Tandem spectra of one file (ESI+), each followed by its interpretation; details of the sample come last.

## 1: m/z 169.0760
115.0546 26 C9H7+ loss of C2H2N2
116.0553 5
142.0663 7
169.0767 100 precursor
Best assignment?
[M+H]+ of C11H8N2; best candidate, uncertain: Norharman, c1ccc2c(c1)[nH]c1cnccc12. Estimated probability 0.53. Eluted at 179 s.
Ranked candidates for C11H8N2 [M+H]+: Norharman, c1ccc2c(c1)[nH]c1cnccc12: 53%; 5-Carboline, c1ccc2c(c1)[nH]c1ccncc12: 4%; not listed: 43%

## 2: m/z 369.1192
117.0335 7 C8H5O+
135.0452 17
145.0281 15 C9H5O2+
163.0395 100 C9H7O3+
164.0415 10
165.0453 3
What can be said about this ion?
Ion C17H21O9+, likely [M+H]+ of C17H20O9; structure open. Estimated probability 0.99. Eluted at 178 s.
Ranked candidates for C17H20O9 [M+H]+: Methyl chlorogenate, COC(=O)C1(O)CC(O)C(O)C(OC(=O)C=Cc2ccc(O)c(O)c2)C1: 30%; Methyl-4-O-caffeoylquinate, COC(=O)C1(O)CC(O)C(OC(=O)C=Cc2ccc(O)c(O)c2)C(O)C1: 11%; 3-O-caffeoyl-1-methylquinic acid, COC1(C(=O)O)CC(O)C(O)C(OC(=O)C=Cc2ccc(O)c(O)c2)C1: 7%; COC1(C(=O)O)CC(O)C(OC(=O)C=Cc2ccc(O)c(O)c2)C(O)C1: 3%; COC1(C(=O)O)CCC(OC(=O)C=Cc2ccc(O)c(O)c2)C(O)C1O: 3%; not listed: 46%

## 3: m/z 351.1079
111.0433 2
117.0329 14 C8H5O+
134.0408 3
145.0282 76 C9H5O2+
146.0322 10
147.0399 2
149.0601 22 C9H9O2+
177.0540 100 C10H9O3+
178.0572 10
What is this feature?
The ion is C17H19O8+. Estimated probability 1.00. Eluted at 235 s.
Ranked candidates: 3-O-Feruloylquinic acid, COc1cc(C=CC(=O)OC2CC(O)(C(=O)O)CC(O)C2O)ccc1O as [M+H-H2O]+: 30%; 3-Feruloyl-1,5-quinolactone, COc1cc(C=CC(=O)OC2CC3(O)CC(OC3=O)C2O)ccc1O as [M+H]+: 10%; 4-Feruloyl-1,5-quinolactone, COc1cc(C=CC(=O)OC2C(O)CC3(O)CC2OC3=O)ccc1O as [M+H]+: 8%; 4-Feruloylquinic acid, COc1cc(C=CC(=O)OC2C(O)CC(O)(C(=O)O)CC2O)ccc1O as [M+H-H2O]+: 7%; COc1cc(C=CC(=O)OC2CC(C(=O)O)=CC(O)C2O)ccc1O as [M+H]+: 4%; not listed: 41%

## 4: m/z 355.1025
135.0442 17 C8H7O2+
145.0272 14 C9H5O2+
163.0388 100 C9H7O3+ caffeoyl acylium
164.0435 9
178.0730 3
Best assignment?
Likely Chlorogenic Acid, O=C(C=Cc1ccc(O)c(O)c1)OC1CC(O)(C(=O)O)CC(O)C1O (C16H18O9, [M+H]+). Estimated probability 0.87. Eluted at 38 s.
Ranked candidates for C16H18O9 [M+H]+: Chlorogenic Acid, O=C(C=Cc1ccc(O)c(O)c1)OC1CC(O)(C(=O)O)CC(O)C1O: 87%; Cryptochlorogenic acid, O=C(C=Cc1ccc(O)c(O)c1)OC1C(O)CC(O)(C(=O)O)CC1O: 4%; not listed: 9%

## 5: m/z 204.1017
92.0494 3 C6H6N+
106.0634 4
107.0731 35 C7H9N+•
108.0455 6
109.0279 3 C6H5O2+ loss of C6H9N
120.0822 3
125.0500 3
132.0760 4
134.0603 6 C8H8NO+ loss of C4H6O
144.0814 24 C10H10N+ loss of C2H4O2
145.0784 4
157.0882 4 C11H11N+•
158.0949 21
160.0725 5
174.0849 3
176.1038 5
186.0940 10
187.0990 15 C12H13NO+•
204.1015 100 precursor
What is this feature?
The ion is C12H14NO2+. This scan alone may not settle the call. Estimated probability 0.95. Eluted at 22 s.

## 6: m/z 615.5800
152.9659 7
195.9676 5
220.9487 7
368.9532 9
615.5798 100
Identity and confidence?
Likely inorganic or metal-containing ion. Estimated probability 0.80. Eluted at 710 s.

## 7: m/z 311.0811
92.0496 11 C6H6N+
108.0442 37 C6H6NO+
109.0465 2
110.0591 2
127.0501 4
141.0526 5
154.0610 10 C6H8N3O2+
155.0684 8
156.0114 31 C6H6NO2S+
156.0766 100 C6H10N3O2+
157.0488 4
157.0791 6
173.0576 7
218.0237 8 C6H8N3O4S+ loss of C6H7N
230.0790 4
245.1030 9 C12H13N4O2+ loss of H2O2S
311.0807 15 precursor
Which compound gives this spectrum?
Likely Sulfadimethoxine, COc1cc(NS(=O)(=O)c2ccc(N)cc2)nc(OC)n1 (C12H14N4O4S, [M+H]+). Estimated probability 0.79. Eluted at 261 s.
Ranked candidates for C12H14N4O4S [M+H]+: Sulfadimethoxine, COc1cc(NS(=O)(=O)c2ccc(N)cc2)nc(OC)n1: 79%; sulphamoprine, COc1cc(OC)nc(NS(=O)(=O)c2ccc(N)cc2)n1: 9%; Sulfadoxine, COc1ncnc(NS(=O)(=O)c2ccc(N)cc2)c1OC: 5%; not listed: 7%

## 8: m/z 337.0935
117.0333 4
135.0454 18
145.0299 22
163.0390 100 C9H7O3+
164.0460 7
181.0420 5
Annotation?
Ion C16H17O8+, likely [M+H]+ of C16H16O8; structure open. Estimated probability 0.81. Eluted at 199 s.
Ranked candidates for C16H16O8 [M+H]+: Dactylifric acid, O=C(C=Cc1ccc(O)c(O)c1)OC1C=C(C(=O)O)CC(O)C1O: 14%; 3-Caffeoylquinic acid lactone, O=C(C=Cc1ccc(O)c(O)c1)OC1CC2(O)CC(OC2=O)C1O: 9%; 4-o-caffeoylshikimic acid, O=C(C=Cc1ccc(O)c(O)c1)OC1C(O)C=C(C(=O)O)CC1O: 7%; O=C(C=Cc1ccc(O)c(O)c1)OC12CC(O)C(O)C(C1)OC2=O: 5%; not listed: 65%

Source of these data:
Source given for the study: food metagenome
MS platform: maXis
Extract: ethanol
Method: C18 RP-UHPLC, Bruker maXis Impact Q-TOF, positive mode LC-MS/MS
Material: food and beverage
Dataset: Global Foodomics dataset 3500
